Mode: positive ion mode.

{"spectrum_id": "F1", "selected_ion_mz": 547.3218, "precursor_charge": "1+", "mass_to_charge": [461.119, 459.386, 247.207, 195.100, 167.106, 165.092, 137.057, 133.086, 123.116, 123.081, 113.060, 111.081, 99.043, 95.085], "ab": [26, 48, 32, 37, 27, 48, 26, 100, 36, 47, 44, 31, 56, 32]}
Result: By mass alone: 133.086 C6H13O3+, 123.116 C9H15+, 123.081 C8H11O+, 113.060 C6H9O2+, 111.081 C7H11O+, 95.085 C7H11+. Possible markers: 133.086 (polyethylene glycol unit). Retention time: 6.9 min.

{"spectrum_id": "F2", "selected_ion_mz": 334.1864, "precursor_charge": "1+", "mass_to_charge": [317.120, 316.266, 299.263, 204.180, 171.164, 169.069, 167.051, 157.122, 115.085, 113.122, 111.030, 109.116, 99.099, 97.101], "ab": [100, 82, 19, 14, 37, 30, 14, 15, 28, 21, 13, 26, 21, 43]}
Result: By mass alone: 157.122 C9H17O2+, 97.101 C7H13+. Retention time: 6.9 min.

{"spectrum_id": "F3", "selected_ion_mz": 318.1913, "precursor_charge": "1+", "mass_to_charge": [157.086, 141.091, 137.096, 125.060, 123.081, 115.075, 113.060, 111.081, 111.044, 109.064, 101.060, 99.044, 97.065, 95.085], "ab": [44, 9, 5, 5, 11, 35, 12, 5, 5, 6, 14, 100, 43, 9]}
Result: By mass alone: 157.086 C8H13O3+, 141.091 C8H13O2+, 137.096 C9H13O+, 123.081 C8H11O+, 115.075 C6H11O2+, 113.060 C6H9O2+, 111.044 C6H7O2+, 109.064 C7H9O+, 101.060 C5H9O2+, 99.044 C5H7O2+, 97.065 C6H9O+, 95.085 C7H11+. Retention time: 6.9 min.

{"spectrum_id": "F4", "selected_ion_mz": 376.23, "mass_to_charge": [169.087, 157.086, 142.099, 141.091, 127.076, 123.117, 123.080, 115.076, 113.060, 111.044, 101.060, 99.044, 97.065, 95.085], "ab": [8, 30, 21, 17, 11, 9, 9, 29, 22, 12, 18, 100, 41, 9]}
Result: By mass alone: 157.086 C8H13O3+, 141.091 C8H13O2+, 127.076 C7H11O2+, 123.117 C9H15+, 123.080 C8H11O+, 115.076 C6H11O2+, 113.060 C6H9O2+, 111.044 C6H7O2+, 101.060 C5H9O2+, 99.044 C5H7O2+, 97.065 C6H9O+, 95.085 C7H11+. Retention time: 7.0 min.

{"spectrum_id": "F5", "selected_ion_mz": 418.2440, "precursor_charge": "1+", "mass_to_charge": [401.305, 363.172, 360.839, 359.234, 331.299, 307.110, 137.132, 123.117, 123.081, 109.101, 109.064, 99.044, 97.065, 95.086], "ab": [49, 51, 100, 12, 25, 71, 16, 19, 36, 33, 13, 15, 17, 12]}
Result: By mass alone: 137.132 C10H17+, 123.117 C9H15+, 123.081 C8H11O+, 109.101 C8H13+, 99.044 C5H7O2+, 97.065 C6H9O+, 95.086 C7H11+. Retention time: 7.0 min.

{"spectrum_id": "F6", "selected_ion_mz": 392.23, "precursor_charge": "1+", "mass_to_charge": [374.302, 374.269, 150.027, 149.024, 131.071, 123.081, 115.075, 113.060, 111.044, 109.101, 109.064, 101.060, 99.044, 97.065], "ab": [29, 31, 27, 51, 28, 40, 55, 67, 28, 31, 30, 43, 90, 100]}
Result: By mass alone: 123.081 C8H11O+, 115.075 C6H11O2+, 113.060 C6H9O2+, 111.044 C6H7O2+, 109.101 C8H13+, 101.060 C5H9O2+, 99.044 C5H7O2+, 97.065 C6H9O+. Retention time: 7.0 min.

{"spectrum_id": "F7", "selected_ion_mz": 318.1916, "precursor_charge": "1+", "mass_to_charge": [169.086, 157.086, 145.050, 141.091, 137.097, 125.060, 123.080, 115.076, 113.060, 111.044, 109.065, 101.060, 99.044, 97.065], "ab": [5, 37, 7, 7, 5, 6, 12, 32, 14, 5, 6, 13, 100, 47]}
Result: By mass alone: 157.086 C8H13O3+, 145.050 C6H9O4+, 141.091 C8H13O2+, 125.060 C7H9O2+, 123.080 C8H11O+, 115.076 C6H11O2+, 113.060 C6H9O2+, 111.044 C6H7O2+, 109.065 C7H9O+, 101.060 C5H9O2+, 99.044 C5H7O2+, 97.065 C6H9O+. Retention time: 7.1 min.

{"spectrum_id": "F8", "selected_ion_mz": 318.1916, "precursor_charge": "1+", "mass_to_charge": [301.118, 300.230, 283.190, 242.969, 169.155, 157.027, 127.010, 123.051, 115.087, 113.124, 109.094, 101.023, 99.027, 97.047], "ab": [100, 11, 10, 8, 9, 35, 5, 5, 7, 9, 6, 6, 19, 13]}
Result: By mass alone: 115.087 C5H11N2O+, 101.023 C4H5O3+. Retention time: 7.1 min.

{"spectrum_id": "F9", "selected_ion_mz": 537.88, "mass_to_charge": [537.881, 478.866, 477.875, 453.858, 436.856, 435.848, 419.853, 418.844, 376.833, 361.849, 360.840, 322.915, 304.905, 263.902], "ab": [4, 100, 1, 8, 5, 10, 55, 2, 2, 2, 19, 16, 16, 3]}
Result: Likely inorganic or metal-containing ion. Retention time: 7.1 min.

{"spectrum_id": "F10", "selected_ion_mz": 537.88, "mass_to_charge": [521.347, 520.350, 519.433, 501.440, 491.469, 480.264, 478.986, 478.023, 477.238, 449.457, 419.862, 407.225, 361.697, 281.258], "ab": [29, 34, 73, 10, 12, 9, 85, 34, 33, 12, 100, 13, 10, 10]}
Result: Likely inorganic or metal-containing ion. This scan alone may not settle the call. Retention time: 7.2 min.

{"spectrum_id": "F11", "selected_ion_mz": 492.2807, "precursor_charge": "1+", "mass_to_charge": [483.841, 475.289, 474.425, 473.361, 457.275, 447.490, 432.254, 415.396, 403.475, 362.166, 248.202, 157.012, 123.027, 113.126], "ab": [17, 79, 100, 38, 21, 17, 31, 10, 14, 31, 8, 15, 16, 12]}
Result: No annotation. Retention time: 7.2 min.

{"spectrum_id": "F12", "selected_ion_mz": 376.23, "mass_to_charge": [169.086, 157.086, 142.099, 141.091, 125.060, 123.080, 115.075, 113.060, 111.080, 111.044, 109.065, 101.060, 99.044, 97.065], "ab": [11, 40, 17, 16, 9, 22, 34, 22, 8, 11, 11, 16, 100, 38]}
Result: By mass alone: 157.086 C8H13O3+, 141.091 C8H13O2+, 123.080 C8H11O+, 115.075 C6H11O2+, 113.060 C6H9O2+, 111.044 C6H7O2+, 109.065 C7H9O+, 101.060 C5H9O2+, 99.044 C5H7O2+, 97.065 C6H9O+. Retention time: 7.2 min.

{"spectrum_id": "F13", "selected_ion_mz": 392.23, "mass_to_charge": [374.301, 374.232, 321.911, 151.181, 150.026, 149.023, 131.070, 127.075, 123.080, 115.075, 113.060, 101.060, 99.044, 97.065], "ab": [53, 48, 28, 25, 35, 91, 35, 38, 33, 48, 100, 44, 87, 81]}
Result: By mass alone: 149.023 C8H5O3+, 131.070 C6H11O3+, 127.075 C7H11O2+, 123.080 C8H11O+, 115.075 C6H11O2+, 113.060 C6H9O2+, 101.060 C5H9O2+, 99.044 C5H7O2+, 97.065 C6H9O+. Possible markers: 149.023 (phthalate). Retention time: 7.2 min.

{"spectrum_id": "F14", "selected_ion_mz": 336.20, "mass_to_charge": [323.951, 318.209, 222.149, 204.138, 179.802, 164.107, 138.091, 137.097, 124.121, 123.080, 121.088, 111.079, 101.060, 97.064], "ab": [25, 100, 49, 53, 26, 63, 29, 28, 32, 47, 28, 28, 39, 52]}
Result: By mass alone: 164.107 C10H14NO+, 138.091 C8H12NO+, 123.080 C8H11O+, 101.060 C5H9O2+, 97.064 C6H9O+. Retention time: 7.2 min.

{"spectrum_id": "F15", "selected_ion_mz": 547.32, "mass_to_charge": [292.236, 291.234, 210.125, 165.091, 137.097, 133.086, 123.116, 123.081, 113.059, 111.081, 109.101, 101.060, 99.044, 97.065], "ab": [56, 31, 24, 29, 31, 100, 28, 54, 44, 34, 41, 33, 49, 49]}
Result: By mass alone: 133.086 C6H13O3+, 123.081 C8H11O+, 113.059 C6H9O2+, 111.081 C7H11O+, 109.101 C8H13+, 99.044 C5H7O2+, 97.065 C6H9O+. Possible markers: 133.086 (polyethylene glycol unit). Retention time: 7.2 min.

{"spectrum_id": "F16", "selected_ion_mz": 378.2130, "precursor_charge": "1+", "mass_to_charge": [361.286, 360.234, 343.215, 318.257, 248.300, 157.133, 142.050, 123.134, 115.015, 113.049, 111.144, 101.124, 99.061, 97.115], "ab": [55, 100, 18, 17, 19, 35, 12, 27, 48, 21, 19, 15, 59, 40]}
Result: By mass alone: 157.133 C8H17N2O+, 142.050 C6H8NO3+. Retention time: 7.3 min.

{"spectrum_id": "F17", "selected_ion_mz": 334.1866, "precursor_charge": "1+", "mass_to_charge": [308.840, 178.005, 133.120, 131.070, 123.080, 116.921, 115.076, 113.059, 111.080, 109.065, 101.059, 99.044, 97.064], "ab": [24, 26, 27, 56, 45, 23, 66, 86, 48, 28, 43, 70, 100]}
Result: By mass alone: 131.070 C6H11O3+, 123.080 C8H11O+, 115.076 C6H11O2+, 113.059 C6H9O2+, 111.080 C7H11O+, 109.065 C7H9O+, 101.059 C5H9O2+, 99.044 C5H7O2+, 97.064 C6H9O+. Retention time: 7.3 min.

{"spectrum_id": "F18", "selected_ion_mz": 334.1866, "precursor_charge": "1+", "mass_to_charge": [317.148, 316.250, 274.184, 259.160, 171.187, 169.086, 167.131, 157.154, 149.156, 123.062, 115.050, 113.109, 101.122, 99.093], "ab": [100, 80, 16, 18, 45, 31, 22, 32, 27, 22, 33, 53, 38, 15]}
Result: By mass alone: 169.086 C9H13O3+, 115.050 C4H7N2O2+. Retention time: 7.3 min.

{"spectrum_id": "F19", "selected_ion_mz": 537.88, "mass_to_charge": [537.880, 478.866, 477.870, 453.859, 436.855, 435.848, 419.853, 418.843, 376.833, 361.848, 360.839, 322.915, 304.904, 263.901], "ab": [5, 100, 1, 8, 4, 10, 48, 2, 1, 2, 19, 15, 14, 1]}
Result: Likely inorganic or metal-containing ion. Retention time: 7.3 min.

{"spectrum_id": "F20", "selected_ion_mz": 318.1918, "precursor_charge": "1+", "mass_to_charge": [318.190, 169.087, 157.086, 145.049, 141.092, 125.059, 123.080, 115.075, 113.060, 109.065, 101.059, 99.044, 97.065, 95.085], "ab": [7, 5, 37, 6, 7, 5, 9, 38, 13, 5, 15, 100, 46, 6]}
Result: By mass alone: 157.086 C8H13O3+, 145.049 C6H9O4+, 125.059 C7H9O2+, 123.080 C8H11O+, 115.075 C6H11O2+, 113.060 C6H9O2+, 109.065 C7H9O+, 101.059 C5H9O2+, 99.044 C5H7O2+, 97.065 C6H9O+, 95.085 C7H11+. Retention time: 7.5 min.

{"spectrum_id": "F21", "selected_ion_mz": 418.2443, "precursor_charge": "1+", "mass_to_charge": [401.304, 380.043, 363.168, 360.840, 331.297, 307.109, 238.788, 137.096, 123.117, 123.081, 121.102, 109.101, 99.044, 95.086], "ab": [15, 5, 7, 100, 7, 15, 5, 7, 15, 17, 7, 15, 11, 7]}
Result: By mass alone: 137.096 C9H13O+, 123.117 C9H15+, 123.081 C8H11O+, 109.101 C8H13+, 99.044 C5H7O2+, 95.086 C7H11+. Retention time: 7.5 min.

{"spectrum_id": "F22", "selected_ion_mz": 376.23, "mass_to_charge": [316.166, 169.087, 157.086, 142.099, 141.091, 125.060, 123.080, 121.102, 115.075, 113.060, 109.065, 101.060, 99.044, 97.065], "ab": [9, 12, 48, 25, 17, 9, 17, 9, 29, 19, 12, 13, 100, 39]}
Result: By mass alone: 157.086 C8H13O3+, 141.091 C8H13O2+, 123.080 C8H11O+, 115.075 C6H11O2+, 113.060 C6H9O2+, 109.065 C7H9O+, 101.060 C5H9O2+, 99.044 C5H7O2+, 97.065 C6H9O+. Retention time: 7.5 min.

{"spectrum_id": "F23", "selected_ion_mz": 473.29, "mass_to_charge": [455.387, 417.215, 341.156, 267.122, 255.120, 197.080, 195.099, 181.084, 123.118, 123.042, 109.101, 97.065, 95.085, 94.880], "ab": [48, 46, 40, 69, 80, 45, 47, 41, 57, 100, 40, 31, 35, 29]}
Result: By mass alone: 109.101 C8H13+. Retention time: 7.6 min.

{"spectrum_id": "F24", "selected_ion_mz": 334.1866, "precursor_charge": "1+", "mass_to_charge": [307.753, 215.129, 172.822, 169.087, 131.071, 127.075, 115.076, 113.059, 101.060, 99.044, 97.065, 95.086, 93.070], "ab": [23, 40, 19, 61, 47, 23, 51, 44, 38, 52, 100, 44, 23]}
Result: By mass alone: 131.071 C6H11O3+, 127.075 C7H11O2+, 115.076 C6H11O2+, 113.059 C6H9O2+, 101.060 C5H9O2+, 99.044 C5H7O2+, 97.065 C6H9O+, 95.086 C7H11+, 93.070 C7H9+. Retention time: 7.6 min.

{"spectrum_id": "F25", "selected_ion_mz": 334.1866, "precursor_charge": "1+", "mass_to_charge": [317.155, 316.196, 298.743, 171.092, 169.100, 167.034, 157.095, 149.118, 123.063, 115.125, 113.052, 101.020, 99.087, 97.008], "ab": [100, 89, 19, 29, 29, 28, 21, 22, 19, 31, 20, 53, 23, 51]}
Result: By mass alone: 171.092 C11H11N2+. Retention time: 7.6 min.

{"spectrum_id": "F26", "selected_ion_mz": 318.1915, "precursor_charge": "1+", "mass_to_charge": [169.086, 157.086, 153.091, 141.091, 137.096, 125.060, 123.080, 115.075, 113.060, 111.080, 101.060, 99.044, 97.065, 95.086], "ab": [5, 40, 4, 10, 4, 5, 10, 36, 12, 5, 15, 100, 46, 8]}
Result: By mass alone: 157.086 C8H13O3+, 141.091 C8H13O2+, 123.080 C8H11O+, 115.075 C6H11O2+, 113.060 C6H9O2+, 111.080 C7H11O+, 101.060 C5H9O2+, 99.044 C5H7O2+, 97.065 C6H9O+, 95.086 C7H11+. Retention time: 7.6 min.

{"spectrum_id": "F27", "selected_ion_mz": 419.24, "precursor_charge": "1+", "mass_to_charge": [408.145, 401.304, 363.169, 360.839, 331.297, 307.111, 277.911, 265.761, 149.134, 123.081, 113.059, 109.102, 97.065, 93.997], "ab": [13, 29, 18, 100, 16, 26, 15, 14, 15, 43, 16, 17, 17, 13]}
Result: By mass alone: 123.081 C8H11O+, 113.059 C6H9O2+, 109.102 C8H13+, 97.065 C6H9O+. Retention time: 7.7 min.

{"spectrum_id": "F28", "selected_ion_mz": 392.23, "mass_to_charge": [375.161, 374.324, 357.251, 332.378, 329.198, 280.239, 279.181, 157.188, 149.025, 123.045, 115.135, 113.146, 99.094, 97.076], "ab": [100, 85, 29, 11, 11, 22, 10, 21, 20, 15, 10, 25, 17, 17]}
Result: By mass alone: 97.076 C5H9N2+. Retention time: 7.7 min.

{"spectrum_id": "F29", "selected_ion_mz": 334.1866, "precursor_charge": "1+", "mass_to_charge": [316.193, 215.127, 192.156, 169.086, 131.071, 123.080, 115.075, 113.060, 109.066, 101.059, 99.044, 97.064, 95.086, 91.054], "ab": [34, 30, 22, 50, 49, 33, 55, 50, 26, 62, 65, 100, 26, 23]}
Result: By mass alone: 169.086 C9H13O3+, 131.071 C6H11O3+, 123.080 C8H11O+, 115.075 C6H11O2+, 113.060 C6H9O2+, 101.059 C5H9O2+, 99.044 C5H7O2+, 97.064 C6H9O+, 95.086 C7H11+, 91.054 C7H7+. Possible markers: 91.054 (benzyl or tropylium). Retention time: 7.8 min.

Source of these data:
Mass spectrometer: LTQ Velos ETD
Run type: blank
Method: LC-MS/MS lipidomics, positive mode
Title: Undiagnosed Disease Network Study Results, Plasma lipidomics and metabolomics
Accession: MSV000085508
